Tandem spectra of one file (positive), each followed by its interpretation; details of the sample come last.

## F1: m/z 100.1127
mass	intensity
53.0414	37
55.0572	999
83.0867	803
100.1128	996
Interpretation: Ion formula C6H14N+; adduct and structure open. Eluted at 17.9 min.

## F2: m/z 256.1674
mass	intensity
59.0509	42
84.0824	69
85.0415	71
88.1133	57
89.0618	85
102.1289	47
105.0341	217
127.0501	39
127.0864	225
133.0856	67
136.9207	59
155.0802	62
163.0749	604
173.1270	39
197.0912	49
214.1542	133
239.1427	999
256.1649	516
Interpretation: Ion formula probably C12H22N3O3+. Eluted at 17.9 min.
Peak formulas, by exact mass: 256.1649 = C12H22N3O3+ precursor; 214.1542 = C10H20N3O2+ (loss of C2H2O); 197.0912 = C9H13N2O3+ (loss of C3H9N); 163.0749 = C10H11O2+ (loss of C2H11N3O); 127.0864 = C6H11N2O+ (loss of C6H11NO2); 105.0341 = C7H5O+ (loss of C5H17N3O2); 102.1289 = C6H16N+ (loss of C6H6N2O3); 88.1133 = C5H14N+ (loss of C7H8N2O3)

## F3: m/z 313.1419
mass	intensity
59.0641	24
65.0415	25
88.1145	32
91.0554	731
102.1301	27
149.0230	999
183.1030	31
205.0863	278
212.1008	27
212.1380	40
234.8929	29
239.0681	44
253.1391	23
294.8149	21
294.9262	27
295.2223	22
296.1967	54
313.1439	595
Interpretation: Likely Benzyl butyl phthalate, CCCCOC(=O)c1ccccc1C(=O)OCc1ccccc1 or a close isomer (C19H20O4, [M+H]+). A better scan would help confirm this. Eluted at 18.0 min.
Ranked candidates for C19H20O4 [M+H]+: 0.72 Benzyl butyl phthalate, CCCCOC(=O)c1ccccc1C(=O)OCc1ccccc1; 0.28 something else
Peak formulas, by exact mass: 313.1439 = C19H21O4+ precursor; 205.0863 = C12H13O3+ (loss of C7H8O); 149.0230 = C8H5O3+ (loss of C11H16O); 91.0554 = C7H7+

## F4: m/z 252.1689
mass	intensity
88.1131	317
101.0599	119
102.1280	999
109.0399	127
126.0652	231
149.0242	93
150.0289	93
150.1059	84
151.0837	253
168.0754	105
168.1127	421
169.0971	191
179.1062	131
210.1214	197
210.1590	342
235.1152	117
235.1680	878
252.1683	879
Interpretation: Tentative formulas, best first: C13H22N3O2+ (score 0.14, explains 63%). Losses from the precursor: C2H2O to 210.1590, C3H6 to 210.1214. Fragments with one fitting formula: 102.1280 C6H16N+, 88.1131 C5H14N+. Eluted at 18.0 min.

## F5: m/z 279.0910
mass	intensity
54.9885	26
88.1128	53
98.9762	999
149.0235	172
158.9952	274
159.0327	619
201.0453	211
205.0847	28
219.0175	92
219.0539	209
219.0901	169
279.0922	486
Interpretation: Reads as metal adduct ion. Eluted at 18.0 min.

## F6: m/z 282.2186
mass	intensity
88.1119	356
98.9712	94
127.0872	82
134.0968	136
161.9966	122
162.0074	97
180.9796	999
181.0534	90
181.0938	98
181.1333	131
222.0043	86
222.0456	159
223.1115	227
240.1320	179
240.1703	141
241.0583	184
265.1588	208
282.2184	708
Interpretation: Fragments with one fitting formula: 134.0968 C9H12N+, 88.1119 C5H14N+. Eluted at 18.0 min.

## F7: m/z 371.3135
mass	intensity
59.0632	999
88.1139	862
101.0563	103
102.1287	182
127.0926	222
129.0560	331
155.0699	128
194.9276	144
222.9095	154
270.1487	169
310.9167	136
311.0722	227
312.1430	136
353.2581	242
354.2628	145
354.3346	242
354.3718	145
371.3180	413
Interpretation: Ion formula probably C22H43O4+. This spectrum alone may not be enough to confirm it. Eluted at 18.0 min.

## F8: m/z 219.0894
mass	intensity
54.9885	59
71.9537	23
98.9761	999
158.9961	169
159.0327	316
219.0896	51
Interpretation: Reads as metal adduct ion. Eluted at 18.0 min.

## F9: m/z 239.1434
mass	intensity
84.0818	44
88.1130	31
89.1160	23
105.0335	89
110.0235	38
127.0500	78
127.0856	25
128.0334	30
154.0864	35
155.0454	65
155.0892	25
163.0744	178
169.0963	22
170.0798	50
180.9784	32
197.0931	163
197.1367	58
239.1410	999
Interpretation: Fragments with one fitting formula: 88.1130 C5H14N+. Eluted at 18.1 min.

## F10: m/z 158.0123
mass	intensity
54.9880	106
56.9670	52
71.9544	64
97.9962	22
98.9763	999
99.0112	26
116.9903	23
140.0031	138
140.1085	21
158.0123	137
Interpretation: Reads as inorganic or metal-containing ion. Eluted at 18.2 min.

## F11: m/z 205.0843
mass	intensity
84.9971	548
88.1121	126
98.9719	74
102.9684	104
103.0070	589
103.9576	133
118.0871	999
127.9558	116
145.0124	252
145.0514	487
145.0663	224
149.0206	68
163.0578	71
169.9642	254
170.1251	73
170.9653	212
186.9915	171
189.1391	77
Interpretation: Ion formula probably C12H13O3+. This spectrum alone may not be enough to confirm it. Some main peaks are unassigned, so the spectrum may be mixed. Eluted at 18.2 min.

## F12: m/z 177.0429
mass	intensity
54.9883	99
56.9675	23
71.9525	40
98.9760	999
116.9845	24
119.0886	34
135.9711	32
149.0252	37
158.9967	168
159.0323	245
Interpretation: Reads as metal adduct ion. Eluted at 18.3 min.

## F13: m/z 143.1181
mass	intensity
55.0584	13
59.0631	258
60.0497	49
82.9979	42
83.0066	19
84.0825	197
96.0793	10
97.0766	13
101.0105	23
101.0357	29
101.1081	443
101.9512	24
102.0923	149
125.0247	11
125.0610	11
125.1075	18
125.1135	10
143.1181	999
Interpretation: Ion formula probably C7H15N2O+. This spectrum alone may not be enough to confirm it. Eluted at 18.3 min.
Peak formulas, by exact mass: 143.1181 = C7H15N2O+ precursor; 125.1075 = C7H13N2+ (loss of H2O); 102.0923 = C5H12NO+ (loss of C2H3N); 101.1081 = C5H13N2+ (loss of C2H2O)

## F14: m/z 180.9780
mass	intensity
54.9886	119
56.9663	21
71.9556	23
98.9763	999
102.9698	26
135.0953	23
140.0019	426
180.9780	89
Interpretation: Reads as inorganic or metal-containing ion. Eluted at 18.3 min.

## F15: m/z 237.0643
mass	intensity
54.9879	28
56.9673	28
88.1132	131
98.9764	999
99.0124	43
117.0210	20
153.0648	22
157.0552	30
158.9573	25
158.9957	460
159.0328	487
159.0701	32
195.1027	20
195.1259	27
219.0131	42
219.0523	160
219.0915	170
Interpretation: Reads as metal adduct ion. Eluted at 18.3 min.

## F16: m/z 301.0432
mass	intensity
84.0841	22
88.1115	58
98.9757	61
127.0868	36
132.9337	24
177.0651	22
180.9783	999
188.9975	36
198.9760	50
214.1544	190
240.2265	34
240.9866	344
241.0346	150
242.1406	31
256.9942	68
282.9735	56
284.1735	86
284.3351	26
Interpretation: Reads as inorganic or metal-containing ion. Eluted at 18.3 min.

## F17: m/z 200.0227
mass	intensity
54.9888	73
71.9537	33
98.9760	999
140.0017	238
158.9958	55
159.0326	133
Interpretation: Reads as calcium adduct ion (CaC6H10NO4+). Eluted at 18.4 min.

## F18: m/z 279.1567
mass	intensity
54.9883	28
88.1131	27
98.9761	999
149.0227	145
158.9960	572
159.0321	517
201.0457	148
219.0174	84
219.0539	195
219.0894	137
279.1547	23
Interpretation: Reads as calcium adduct ion (CaC10H27N2O4+). Eluted at 18.4 min.

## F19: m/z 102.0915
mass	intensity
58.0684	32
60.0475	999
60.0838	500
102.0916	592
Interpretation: Ion formula probably C5H12NO+. Eluted at 18.5 min.

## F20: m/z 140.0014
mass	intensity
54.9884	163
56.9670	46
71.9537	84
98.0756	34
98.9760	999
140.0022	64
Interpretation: Reads as inorganic or metal-containing ion. Eluted at 18.5 min.

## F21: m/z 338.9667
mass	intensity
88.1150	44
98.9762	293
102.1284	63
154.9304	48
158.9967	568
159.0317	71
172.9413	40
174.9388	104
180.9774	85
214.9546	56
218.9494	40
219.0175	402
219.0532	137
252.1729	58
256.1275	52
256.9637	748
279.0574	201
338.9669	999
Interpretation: Reads as inorganic or metal-containing ion. A better scan would help confirm this. Eluted at 18.5 min.

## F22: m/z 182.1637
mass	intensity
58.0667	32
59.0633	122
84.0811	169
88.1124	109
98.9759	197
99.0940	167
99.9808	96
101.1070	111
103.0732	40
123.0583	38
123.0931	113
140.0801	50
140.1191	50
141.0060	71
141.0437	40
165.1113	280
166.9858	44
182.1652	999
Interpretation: Ion formula probably C10H20N3+. This spectrum alone may not be enough to confirm it. Eluted at 19.9 min.

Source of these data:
Species: Mus musculus
Study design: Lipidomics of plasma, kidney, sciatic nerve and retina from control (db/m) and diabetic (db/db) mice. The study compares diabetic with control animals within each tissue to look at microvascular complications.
Enos background: +/+
Material: retina
Genotype: db/m
Health: control
Dataset: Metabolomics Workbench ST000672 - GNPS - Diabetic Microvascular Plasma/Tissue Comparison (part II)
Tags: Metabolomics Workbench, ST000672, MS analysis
